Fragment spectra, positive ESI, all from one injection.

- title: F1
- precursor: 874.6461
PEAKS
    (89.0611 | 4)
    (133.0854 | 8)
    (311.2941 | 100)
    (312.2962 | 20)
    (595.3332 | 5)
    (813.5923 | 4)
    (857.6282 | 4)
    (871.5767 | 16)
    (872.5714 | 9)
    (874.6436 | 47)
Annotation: Best ion formula, uncertain: C44H92NO15+. Elutes at 470 s.
Peak formulas, by exact mass: 874.6436 precursor | 813.5923 C42H85O14+ loss of C2H7NO | 311.2941 C20H39O2+ | 133.0854 C6H13O3+
Ranked candidates for C44H88O15 [M+NH4]+: 19% CCCCCCCCCCCCCCCCCC(=O)OCCOCCOCCOCCOCCOCCOCCOCCOCCOCCOCCOCCOCCO (in silico) | 81% something else

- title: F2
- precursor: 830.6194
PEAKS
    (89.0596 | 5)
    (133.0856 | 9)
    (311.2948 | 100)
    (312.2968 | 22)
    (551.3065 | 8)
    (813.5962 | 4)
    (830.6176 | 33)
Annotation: Likely CCCCCCCCCCCCCCCCCC(=O)OCCOCCOCCOCCOCCOCCOCCOCCOCCOCCOCCOCCO or a close isomer (C42H84O14, [M+NH4]+). Likely class: Fatty Acyls. Elutes at 471 s.
Peak formulas, by exact mass: 830.6176 precursor | 813.5962 C42H85O14+ loss of NH3 | 311.2948 C20H39O2+ | 133.0856 C6H13O3+ | 89.0596 C4H9O2+
Ranked candidates for C42H84O14 [M+NH4]+: 71% CCCCCCCCCCCCCCCCCC(=O)OCCOCCOCCOCCOCCOCCOCCOCCOCCOCCOCCOCCO | 29% something else

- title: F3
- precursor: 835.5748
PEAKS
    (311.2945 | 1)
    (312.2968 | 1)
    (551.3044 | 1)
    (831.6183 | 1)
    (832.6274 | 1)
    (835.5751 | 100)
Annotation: Ion formula C42H84NaO14+; adduct and structure open. Another ion of the same compound would help confirm this. Elutes at 471 s.

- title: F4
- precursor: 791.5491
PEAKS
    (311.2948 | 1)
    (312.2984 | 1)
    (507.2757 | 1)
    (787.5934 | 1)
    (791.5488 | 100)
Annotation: C40H80NaO13+; most likely C40H80O13 as [M+Na]+. No structure assigned. Another ion of the same compound would help confirm this. Elutes at 471 s.
Peak formulas, by exact mass: 791.5488 precursor | 507.2757 C22H44NaO11+ | 311.2948 C20H39O2+

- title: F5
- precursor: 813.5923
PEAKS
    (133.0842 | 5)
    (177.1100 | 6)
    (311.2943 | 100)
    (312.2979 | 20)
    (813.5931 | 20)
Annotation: Tentatively CCCCCCCCCCCCCCCCCC(=O)OCCOCCOCCOCCOCCOCCOCCOCCOCCOCCOCCOCCO or a related isomer (C42H84O14, [M+H]+). A better scan would help confirm this. Elutes at 471 s.
Peak formulas, by exact mass: 813.5931 precursor | 311.2943 C20H39O2+
Ranked candidates for C42H84O14 [M+H]+: 54% CCCCCCCCCCCCCCCCCC(=O)OCCOCCOCCOCCOCCOCCOCCOCCOCCOCCOCCOCCO | 3% CCCCCCCCC(CCCCCCCC)C(=O)OCCOCCOCCOCCOCCOCCOCCOCCOCCOCCOCCOCCO | 43% something else

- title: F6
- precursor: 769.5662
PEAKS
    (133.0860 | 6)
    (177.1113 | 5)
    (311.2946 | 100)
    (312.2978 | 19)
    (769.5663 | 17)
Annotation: Tentatively CCCCCCCCCCCCCCCCCC(=O)OCCOCCOCCOCCOCCOCCOCCOCCOCCOCCOCCO or a related isomer (C40H80O13, [M+H]+). Elutes at 472 s.
Peak formulas, by exact mass: 769.5663 precursor | 311.2946 C20H39O2+ | 177.1113 C8H17O4+ | 133.0860 C6H13O3+
Ranked candidates for C40H80O13 [M+H]+: 66% CCCCCCCCCCCCCCCCCC(=O)OCCOCCOCCOCCOCCOCCOCCOCCOCCOCCOCCO | 34% something else

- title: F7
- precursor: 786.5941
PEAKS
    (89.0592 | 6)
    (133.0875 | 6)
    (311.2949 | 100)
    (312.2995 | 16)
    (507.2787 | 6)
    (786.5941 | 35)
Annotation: Best ion formula, uncertain: C40H84NO13+. Another ion of the same compound would help confirm this. Elutes at 472 s.
Peak formulas, by exact mass: 786.5941 precursor | 311.2949 C20H39O2+ | 89.0592 C4H9O2+

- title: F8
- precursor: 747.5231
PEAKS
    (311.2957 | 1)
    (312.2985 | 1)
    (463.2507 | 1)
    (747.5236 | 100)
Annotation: Best ion formula, uncertain: C38H76NaO12+. A better scan would help confirm this. Elutes at 473 s.

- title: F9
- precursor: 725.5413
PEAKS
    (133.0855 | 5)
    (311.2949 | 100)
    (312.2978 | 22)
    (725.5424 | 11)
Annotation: Tentatively CCCCCCCCCCCCCCCCCC(=O)OCCOCCOCCOCCOCCOCCOCCOCCOCCOCCO or a related isomer (C38H76O12, [M+H]+). Elutes at 473 s.
Peak formulas, by exact mass: 725.5424 precursor | 311.2949 C20H39O2+ | 133.0855 C6H13O3+
Ranked candidates for C38H76O12 [M+H]+: 58% CCCCCCCCCCCCCCCCCC(=O)OCCOCCOCCOCCOCCOCCOCCOCCOCCOCCO | 42% something else

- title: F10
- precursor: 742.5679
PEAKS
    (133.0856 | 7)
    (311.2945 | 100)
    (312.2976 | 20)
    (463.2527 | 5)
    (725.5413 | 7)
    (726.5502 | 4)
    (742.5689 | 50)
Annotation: Tentatively CCCCCCCCCCCCCCCCCC(=O)OCCOCCOCCOCCOCCOCCOCCOCCOCCOCCO or a related isomer (C38H76O12, [M+NH4]+). Likely class: Fatty Acyls. Elutes at 473 s.
Peak formulas, by exact mass: 742.5689 precursor | 725.5413 C38H77O12+ loss of NH3 | 311.2945 C20H39O2+ | 133.0856 C6H13O3+
Ranked candidates for C38H76O12 [M+NH4]+: 69% CCCCCCCCCCCCCCCCCC(=O)OCCOCCOCCOCCOCCOCCOCCOCCOCCOCCO | 31% something else

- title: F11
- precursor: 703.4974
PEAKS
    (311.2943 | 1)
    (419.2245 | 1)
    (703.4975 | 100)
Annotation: Tentatively CCCCCCCCCCCCCCCCCC(=O)OCCOCCOCCOCCOCCOCCOCCOCCOCCO or a related isomer (C36H72O11, [M+Na]+). Elutes at 475 s.
Peak formulas, by exact mass: 703.4975 precursor | 419.2245 C18H36NaO9+ | 311.2943 C20H39O2+
Ranked candidates for C36H72O11 [M+Na]+: 51% CCCCCCCCCCCCCCCCCC(=O)OCCOCCOCCOCCOCCOCCOCCOCCOCCO | 49% something else

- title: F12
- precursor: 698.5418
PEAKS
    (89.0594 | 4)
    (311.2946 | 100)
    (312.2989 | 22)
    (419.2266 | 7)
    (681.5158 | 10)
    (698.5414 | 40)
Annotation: Likely CCCCCCCCCCCCCCCCCC(=O)OCCOCCOCCOCCOCCOCCOCCOCCOCCO or a close isomer (C36H72O11, [M+NH4]+). Likely class: Fatty Acyls. Elutes at 475 s.
Peak formulas, by exact mass: 698.5414 precursor | 681.5158 C36H73O11+ loss of NH3 | 311.2946 C20H39O2+ | 89.0594 C4H9O2+
Ranked candidates for C36H72O11 [M+NH4]+: 70% CCCCCCCCCCCCCCCCCC(=O)OCCOCCOCCOCCOCCOCCOCCOCCOCCO | 30% something else

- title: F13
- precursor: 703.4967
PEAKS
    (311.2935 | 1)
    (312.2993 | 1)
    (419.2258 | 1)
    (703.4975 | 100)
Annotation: Tentatively CCCCCCCCCCCCCCCCCC(=O)OCCOCCOCCOCCOCCOCCOCCOCCOCCO or a related isomer (C36H72O11, [M+Na]+). Elutes at 476 s.
Peak formulas, by exact mass: 703.4975 precursor | 419.2258 C18H36NaO9+ | 311.2935 C20H39O2+
Ranked candidates for C36H72O11 [M+Na]+: 51% CCCCCCCCCCCCCCCCCC(=O)OCCOCCOCCOCCOCCOCCOCCOCCOCCO | 49% something else

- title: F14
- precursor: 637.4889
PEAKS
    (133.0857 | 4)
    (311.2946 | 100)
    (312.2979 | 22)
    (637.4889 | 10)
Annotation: Tentatively CCCCCCCCCCCCCCCCCC(=O)OCCOCCOCCOCCOCCOCCOCCOCCO or a related isomer (C34H68O10, [M+H]+). Likely class: Fatty Acyls. Elutes at 476 s.
Peak formulas, by exact mass: 637.4889 precursor | 311.2946 C20H39O2+
Ranked candidates for C34H68O10 [M+H]+: 64% CCCCCCCCCCCCCCCCCC(=O)OCCOCCOCCOCCOCCOCCOCCOCCO | 36% something else

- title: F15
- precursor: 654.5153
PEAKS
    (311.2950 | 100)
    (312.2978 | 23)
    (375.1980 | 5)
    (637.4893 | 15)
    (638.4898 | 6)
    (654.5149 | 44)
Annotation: Likely CCCCCCCCCCCCCCCCCC(=O)OCCOCCOCCOCCOCCOCCOCCOCCO or a close isomer (C34H68O10, [M+NH4]+). Likely class: Fatty Acyls. Elutes at 476 s.
Peak formulas, by exact mass: 654.5149 precursor | 637.4893 C34H69O10+ loss of NH3 | 311.2950 C20H39O2+
Ranked candidates for C34H68O10 [M+NH4]+: 72% CCCCCCCCCCCCCCCCCC(=O)OCCOCCOCCOCCOCCOCCOCCOCCO | 28% something else
